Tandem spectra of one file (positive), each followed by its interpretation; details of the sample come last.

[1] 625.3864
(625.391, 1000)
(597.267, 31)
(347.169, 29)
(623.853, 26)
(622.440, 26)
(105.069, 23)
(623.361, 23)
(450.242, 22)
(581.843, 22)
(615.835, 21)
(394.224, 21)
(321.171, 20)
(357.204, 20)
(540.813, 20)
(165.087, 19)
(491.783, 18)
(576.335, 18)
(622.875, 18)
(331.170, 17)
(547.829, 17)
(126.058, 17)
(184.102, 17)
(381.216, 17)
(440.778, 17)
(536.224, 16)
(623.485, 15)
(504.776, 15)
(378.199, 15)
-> Ion formula probably C32H58NaO10+. Another ion of the same compound would help confirm this. RT = 410 s

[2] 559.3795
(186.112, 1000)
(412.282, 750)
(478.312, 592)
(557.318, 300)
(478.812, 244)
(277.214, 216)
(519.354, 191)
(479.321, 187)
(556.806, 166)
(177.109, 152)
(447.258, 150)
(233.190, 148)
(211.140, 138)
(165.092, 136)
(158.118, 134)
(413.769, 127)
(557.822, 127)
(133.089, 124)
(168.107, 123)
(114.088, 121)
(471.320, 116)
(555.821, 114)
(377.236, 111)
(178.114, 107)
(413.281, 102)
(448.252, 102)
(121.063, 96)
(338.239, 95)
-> Ion formula probably C30H55O9+. Another ion of the same compound would help confirm this. Some main peaks are unassigned, so the spectrum may be mixed. RT = 411 s

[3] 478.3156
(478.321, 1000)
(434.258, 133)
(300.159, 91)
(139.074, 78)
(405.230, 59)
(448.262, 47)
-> Tentatively CCN=C1C=CC(=C(c2ccc(N(CC)CC)cc2)c2ccc(N(CC)CC)cc2)c2ccccc21 (C33H39N3, [M+H]+). RT = 427 s

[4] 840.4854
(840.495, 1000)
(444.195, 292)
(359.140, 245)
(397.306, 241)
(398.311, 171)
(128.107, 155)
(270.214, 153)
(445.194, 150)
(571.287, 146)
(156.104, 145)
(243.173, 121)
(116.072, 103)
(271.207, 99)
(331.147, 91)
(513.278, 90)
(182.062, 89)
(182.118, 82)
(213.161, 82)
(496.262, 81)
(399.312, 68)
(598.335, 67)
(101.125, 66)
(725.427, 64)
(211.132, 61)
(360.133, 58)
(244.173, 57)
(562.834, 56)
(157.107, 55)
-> [M+H]+ of C45H69N5O8S; a weak lead is Apratoxin A, CCC(C)C1C(=O)N2CCCC2C(=O)OC(C(C)(C)C)CC(C)CC(O)C(C)C2=NC(C=C(C)C(=O)NC(Cc3ccc(OC)cc3)C(=O)N(C)C(C)C(=O)N1C)CS2 or something close to it. RT = 474 s.
Peaks: m/z 116.072 C5H10NO2+; m/z 128.107 C7H14NO+; m/z 156.104 C8H14NO2+; m/z 182.118 C10H16NO2+; m/z 211.132 C12H19O3+; m/z 213.161 C11H21N2O2+; m/z 571.287 C31H43N2O6S+; m/z 840.495 C45H70N5O8S+ (precursor)

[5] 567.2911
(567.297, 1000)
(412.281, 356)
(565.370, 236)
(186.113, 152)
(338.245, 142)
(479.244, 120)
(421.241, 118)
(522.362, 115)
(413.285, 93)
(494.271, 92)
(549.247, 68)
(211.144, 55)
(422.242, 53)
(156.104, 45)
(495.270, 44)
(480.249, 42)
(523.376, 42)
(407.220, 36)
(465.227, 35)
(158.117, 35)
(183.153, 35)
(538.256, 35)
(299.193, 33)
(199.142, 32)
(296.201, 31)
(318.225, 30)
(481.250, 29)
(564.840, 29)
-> Ion formula probably C34H39N4O4+. A better scan would help confirm this. RT = 494 s

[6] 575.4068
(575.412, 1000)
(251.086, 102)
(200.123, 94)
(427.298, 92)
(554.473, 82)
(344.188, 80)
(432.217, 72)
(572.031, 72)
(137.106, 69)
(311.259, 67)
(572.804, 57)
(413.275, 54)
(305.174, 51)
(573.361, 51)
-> Ion formula probably C36H56NaO4+. Another ion of the same compound would help confirm this. RT = 512 s

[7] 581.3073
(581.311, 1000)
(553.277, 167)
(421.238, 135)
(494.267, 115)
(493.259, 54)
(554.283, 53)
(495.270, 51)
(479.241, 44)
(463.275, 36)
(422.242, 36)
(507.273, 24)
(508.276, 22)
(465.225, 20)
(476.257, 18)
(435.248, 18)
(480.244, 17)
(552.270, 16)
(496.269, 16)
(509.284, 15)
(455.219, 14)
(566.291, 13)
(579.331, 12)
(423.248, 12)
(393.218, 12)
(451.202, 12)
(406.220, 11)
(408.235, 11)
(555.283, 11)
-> C35H41N4O4+; most likely C35H40N4O4 as [M+H]+. No structure assigned. RT = 518 s.
Peaks: m/z 406.220 C29H28NO+; m/z 408.235 C29H30NO+; m/z 455.219 C30H31O4+; m/z 465.225 C29H29N4O2+; m/z 479.241 C30H31N4O2+; m/z 493.259 C31H33N4O2+ loss of C4H8O2; m/z 494.267 C33H36NO3+ loss of C2H5N3O; m/z 507.273 C32H35N4O2+ loss of C3H6O2; m/z 509.284 C33H37N2O3+ loss of C2H4N2O; m/z 553.277 C33H37N4O4+ loss of C2H4; m/z 581.311 C35H41N4O4+ (precursor)

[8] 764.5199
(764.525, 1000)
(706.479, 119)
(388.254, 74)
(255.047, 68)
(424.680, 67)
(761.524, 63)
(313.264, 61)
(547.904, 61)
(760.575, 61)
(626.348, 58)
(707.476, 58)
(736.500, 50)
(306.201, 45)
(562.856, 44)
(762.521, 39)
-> C46H74N3O2S2+; most likely C23H35NOS as [2M+NH4]+. No structure assigned. Another ion of the same compound would help confirm this. RT = 531 s.
Peaks: m/z 255.047 C15H11O2S+; m/z 706.479 C43H68N3OS2+ loss of C3H6O; m/z 764.525 C46H74N3O2S2+ (precursor)

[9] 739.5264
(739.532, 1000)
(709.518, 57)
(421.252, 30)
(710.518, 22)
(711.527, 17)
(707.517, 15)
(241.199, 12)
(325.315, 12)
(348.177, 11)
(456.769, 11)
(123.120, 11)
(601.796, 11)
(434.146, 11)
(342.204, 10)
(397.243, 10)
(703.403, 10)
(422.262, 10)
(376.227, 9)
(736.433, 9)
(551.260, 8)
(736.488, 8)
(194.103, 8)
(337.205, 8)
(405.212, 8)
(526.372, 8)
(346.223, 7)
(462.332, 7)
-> Ion formula probably C41H72NO10+. The selected precursor is its M+1 isotope peak. RT = 577 s

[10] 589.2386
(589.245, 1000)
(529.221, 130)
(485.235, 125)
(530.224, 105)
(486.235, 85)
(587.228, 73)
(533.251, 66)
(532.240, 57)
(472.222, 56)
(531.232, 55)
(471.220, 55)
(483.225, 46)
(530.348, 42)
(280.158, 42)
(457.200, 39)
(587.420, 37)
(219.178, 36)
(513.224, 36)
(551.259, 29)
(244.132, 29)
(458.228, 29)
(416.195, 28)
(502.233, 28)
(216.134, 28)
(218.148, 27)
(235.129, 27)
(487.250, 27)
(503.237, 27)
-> Ion formula probably C32H38NaO9+. A better scan would help confirm this. RT = 597 s.
Peaks: m/z 235.129 C12H20NaO3+; m/z 457.200 C27H30NaO5+; m/z 471.220 C30H31O5+; m/z 503.237 C29H36NaO6+ loss of C3H2O3; m/z 589.245 C32H38NaO9+ (precursor)

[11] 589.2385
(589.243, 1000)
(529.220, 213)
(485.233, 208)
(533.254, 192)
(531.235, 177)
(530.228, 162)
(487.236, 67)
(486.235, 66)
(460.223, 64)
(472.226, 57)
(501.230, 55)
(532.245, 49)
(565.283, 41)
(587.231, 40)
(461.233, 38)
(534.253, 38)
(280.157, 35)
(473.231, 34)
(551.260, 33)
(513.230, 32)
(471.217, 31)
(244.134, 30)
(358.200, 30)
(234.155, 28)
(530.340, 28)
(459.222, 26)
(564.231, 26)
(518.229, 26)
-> Ion formula probably C32H38NaO9+. A better scan would help confirm this. RT = 599 s.
Peaks: m/z 459.222 C29H31O5+; m/z 529.220 C30H34NaO7+ loss of C2H4O2; m/z 589.243 C32H38NaO9+ (precursor)

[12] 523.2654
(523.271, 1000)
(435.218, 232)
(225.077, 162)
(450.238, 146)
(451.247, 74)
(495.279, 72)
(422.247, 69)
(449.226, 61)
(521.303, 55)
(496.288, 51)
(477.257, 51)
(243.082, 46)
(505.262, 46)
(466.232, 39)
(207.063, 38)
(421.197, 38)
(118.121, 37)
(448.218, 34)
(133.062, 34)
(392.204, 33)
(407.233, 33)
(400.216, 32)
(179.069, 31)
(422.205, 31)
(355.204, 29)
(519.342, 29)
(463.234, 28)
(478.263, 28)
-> Ion formula probably C32H35N4O3+. A better scan would help confirm this. RT = 608 s.
Peaks: m/z 133.062 C4H9N2O3+; m/z 179.069 C10H11O3+; m/z 225.077 C12H9N4O+; m/z 243.082 C18H11O+; m/z 392.204 C28H26NO+; m/z 435.218 C28H27N4O+ loss of C4H8O2; m/z 449.226 C30H29N2O2+ loss of C2H6N2O; m/z 450.238 C31H32NO2+ loss of CH3N3O; m/z 451.247 C29H31N4O+ loss of C3H4O2; m/z 463.234 C31H31N2O2+ loss of CH4N2O; m/z 495.279 C31H35N4O2+ loss of CO; m/z 505.262 C32H33N4O2+ loss of H2O; m/z 523.271 C32H35N4O3+ (precursor)

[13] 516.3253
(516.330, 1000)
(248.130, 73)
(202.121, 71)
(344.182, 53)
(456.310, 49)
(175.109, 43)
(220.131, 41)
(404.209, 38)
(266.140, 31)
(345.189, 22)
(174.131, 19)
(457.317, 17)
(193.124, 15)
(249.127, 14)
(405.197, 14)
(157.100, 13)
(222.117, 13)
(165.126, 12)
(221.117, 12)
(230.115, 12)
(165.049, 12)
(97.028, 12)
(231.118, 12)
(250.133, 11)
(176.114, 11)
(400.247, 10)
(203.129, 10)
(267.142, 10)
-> C28H47NNaO6+; most likely C28H47NO6 as [M+Na]+. No structure assigned. RT = 614 s.
Peaks: m/z 97.028 C5H5O2+; m/z 175.109 C10H16NaO+; m/z 193.124 C12H17O2+; m/z 203.129 C10H19O4+; m/z 230.115 C12H17NNaO2+; m/z 231.118 C18H15+; m/z 248.130 C14H18NO3+; m/z 266.140 C14H20NO4+; m/z 344.182 C18H27NNaO4+; m/z 400.247 C22H35NNaO4+; m/z 404.209 C20H31NNaO6+; m/z 456.310 C26H43NNaO4+ loss of C2H4O2; m/z 516.330 C28H47NNaO6+ (precursor)

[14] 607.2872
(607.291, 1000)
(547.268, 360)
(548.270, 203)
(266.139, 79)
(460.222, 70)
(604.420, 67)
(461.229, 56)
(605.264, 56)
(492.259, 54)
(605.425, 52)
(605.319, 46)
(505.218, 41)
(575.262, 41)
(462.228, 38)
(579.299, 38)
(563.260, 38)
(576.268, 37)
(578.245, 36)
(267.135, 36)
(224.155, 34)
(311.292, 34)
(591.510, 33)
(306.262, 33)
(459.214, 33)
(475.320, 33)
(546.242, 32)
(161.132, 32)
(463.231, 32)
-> Ion formula probably C33H44NaO9+. RT = 665 s.
Peaks: m/z 161.132 C12H17+; m/z 459.214 C27H32NaO5+; m/z 461.229 C27H34NaO5+; m/z 547.268 C31H40NaO7+ loss of C2H4O2; m/z 575.262 C32H40NaO8+ loss of CH4O; m/z 579.299 C32H44NaO8+ loss of CO; m/z 607.291 C33H44NaO9+ (precursor)

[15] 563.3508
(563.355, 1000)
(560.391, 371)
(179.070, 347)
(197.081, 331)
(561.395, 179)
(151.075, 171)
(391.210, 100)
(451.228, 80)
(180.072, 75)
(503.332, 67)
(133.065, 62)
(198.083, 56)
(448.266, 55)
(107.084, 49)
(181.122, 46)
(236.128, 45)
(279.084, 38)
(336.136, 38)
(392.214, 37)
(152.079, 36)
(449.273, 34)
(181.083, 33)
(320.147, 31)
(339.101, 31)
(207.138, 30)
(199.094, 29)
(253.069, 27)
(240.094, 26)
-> Ion formula probably C30H52NaO8+. RT = 668 s.
Peaks: m/z 133.065 C9H9O+; m/z 181.083 C8H14NaO3+; m/z 181.122 C11H17O2+; m/z 199.094 C8H16NaO4+; m/z 339.101 C14H20NaO8+; m/z 391.210 C20H32NaO6+; m/z 451.228 C22H36NaO8+; m/z 503.332 C28H48NaO6+ loss of C2H4O2; m/z 563.355 C30H52NaO8+ (precursor)

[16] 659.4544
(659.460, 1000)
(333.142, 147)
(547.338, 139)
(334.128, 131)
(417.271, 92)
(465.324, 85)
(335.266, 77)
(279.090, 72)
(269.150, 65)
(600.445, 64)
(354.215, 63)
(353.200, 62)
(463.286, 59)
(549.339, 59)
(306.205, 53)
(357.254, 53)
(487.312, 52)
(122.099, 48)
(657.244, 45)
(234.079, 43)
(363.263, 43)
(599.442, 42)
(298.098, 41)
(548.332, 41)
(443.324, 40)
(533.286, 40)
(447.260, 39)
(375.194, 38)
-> Ion formula probably C36H64N2NaO7+. A better scan would help confirm this. RT = 680 s.
Peaks: m/z 487.312 C26H44N2NaO5+; m/z 547.338 C28H48N2NaO7+; m/z 659.460 C36H64N2NaO7+ (precursor)

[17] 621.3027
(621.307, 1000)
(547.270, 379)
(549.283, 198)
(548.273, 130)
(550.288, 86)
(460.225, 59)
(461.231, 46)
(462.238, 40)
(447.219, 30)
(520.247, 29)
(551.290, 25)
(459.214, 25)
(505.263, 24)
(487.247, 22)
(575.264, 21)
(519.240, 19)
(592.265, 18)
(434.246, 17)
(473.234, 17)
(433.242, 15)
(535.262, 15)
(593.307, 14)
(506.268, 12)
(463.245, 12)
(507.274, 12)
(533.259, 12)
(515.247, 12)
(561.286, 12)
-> Ion formula probably C37H41N4O5+. RT = 681 s.
Peaks: m/z 505.263 C32H33N4O2+; m/z 519.240 C32H31N4O3+; m/z 520.247 C34H34NO4+; m/z 547.270 C34H35N4O3+ loss of C3H6O2; m/z 549.283 C34H37N4O3+ loss of C3H4O2; m/z 575.264 C35H35N4O4+ loss of C2H6O; m/z 621.307 C37H41N4O5+ (precursor)

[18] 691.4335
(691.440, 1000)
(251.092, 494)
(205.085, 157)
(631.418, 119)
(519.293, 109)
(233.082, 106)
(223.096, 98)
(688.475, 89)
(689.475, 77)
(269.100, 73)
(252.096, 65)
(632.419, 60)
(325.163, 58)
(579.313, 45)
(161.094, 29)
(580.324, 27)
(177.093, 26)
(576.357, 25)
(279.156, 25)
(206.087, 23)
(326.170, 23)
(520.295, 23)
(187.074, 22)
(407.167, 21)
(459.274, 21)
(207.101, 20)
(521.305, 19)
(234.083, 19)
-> Ion formula probably C37H64NaO10+. RT = 715 s.
Peaks: m/z 177.093 C11H13O2+; m/z 233.082 C13H13O4+; m/z 407.167 C19H28NaO8+; m/z 459.274 C25H40NaO6+; m/z 519.293 C27H44NaO8+; m/z 579.313 C29H48NaO10+; m/z 631.418 C35H60NaO8+ loss of C2H4O2; m/z 691.440 C37H64NaO10+ (precursor)

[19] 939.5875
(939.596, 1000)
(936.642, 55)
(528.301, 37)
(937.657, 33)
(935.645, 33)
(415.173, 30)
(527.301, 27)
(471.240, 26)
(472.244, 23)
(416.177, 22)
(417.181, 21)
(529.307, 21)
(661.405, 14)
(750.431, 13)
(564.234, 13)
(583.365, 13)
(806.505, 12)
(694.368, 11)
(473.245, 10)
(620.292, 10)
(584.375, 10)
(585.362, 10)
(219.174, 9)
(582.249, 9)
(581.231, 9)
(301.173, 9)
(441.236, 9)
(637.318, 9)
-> Ion formula probably C56H84NaO10+. RT = 715 s.
Peaks: m/z 441.236 C28H34NaO3+; m/z 581.231 C30H38NaO10+; m/z 637.318 C38H46NaO7+; m/z 939.596 C56H84NaO10+ (precursor)

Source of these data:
Organism: Cyanobacteria
Instrument: maXis
Preparation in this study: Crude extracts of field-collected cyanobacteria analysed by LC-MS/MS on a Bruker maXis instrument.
Method: maXis LC-MS/MS
Material: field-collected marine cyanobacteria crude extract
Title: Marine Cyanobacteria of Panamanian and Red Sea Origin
